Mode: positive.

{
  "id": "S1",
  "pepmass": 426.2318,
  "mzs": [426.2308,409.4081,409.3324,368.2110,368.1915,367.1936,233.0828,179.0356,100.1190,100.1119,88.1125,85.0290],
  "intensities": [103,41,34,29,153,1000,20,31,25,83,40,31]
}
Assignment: Fragments with one fitting formula: 100.1119 C6H14N+. Retention time: 1.6 min.

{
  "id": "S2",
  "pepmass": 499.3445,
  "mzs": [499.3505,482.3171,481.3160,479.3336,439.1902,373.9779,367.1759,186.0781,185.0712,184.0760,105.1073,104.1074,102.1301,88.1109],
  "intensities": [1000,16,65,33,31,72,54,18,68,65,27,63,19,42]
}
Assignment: Fragments with one fitting formula: 104.1074 C5H14NO+. Retention time: 1.6 min.

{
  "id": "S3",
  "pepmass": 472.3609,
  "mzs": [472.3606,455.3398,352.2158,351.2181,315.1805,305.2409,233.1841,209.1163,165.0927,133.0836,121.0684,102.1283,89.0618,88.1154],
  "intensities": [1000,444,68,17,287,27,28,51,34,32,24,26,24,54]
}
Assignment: Ranked ion formulas (unconfirmed): C26H50NO6+ (39% of fragment height). Fragments with one fitting formula: 102.1283 C6H16N+. Retention time: 1.7 min.

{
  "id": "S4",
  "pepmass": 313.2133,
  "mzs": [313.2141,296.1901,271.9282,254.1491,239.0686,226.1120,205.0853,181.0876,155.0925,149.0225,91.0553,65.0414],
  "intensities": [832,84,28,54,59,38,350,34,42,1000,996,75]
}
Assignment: Ion formula C19H30NaO2+; adduct and structure open. This ion alone may not settle the call. Retention time: 1.8 min.

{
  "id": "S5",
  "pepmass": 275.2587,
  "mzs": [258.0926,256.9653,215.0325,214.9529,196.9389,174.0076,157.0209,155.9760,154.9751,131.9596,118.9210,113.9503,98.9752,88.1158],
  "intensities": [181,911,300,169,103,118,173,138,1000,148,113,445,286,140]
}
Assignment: Not annotated. Retention time: 1.9 min.

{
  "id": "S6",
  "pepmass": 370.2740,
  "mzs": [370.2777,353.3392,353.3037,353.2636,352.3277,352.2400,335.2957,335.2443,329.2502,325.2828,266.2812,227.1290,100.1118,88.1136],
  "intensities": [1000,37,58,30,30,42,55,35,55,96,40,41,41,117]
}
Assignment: Fragments with one fitting formula: 100.1118 C6H14N+. Retention time: 1.9 min.

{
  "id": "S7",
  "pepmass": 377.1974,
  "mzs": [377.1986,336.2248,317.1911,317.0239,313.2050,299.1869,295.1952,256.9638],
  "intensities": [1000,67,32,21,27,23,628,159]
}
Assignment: Ranked ion formulas (unconfirmed): C20H30N2O3P+ (47% of fragment height). Retention time: 2.2 min.

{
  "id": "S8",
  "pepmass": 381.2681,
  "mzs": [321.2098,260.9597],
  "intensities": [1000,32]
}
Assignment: Ranked ion formulas (unconfirmed): C19H41O5S+ (70% of fragment height). Retention time: 2.4 min.

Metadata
Organism: Mus musculus
Material: retina
Genotype: db/m
Enos background: +/+
Health: control
Dataset: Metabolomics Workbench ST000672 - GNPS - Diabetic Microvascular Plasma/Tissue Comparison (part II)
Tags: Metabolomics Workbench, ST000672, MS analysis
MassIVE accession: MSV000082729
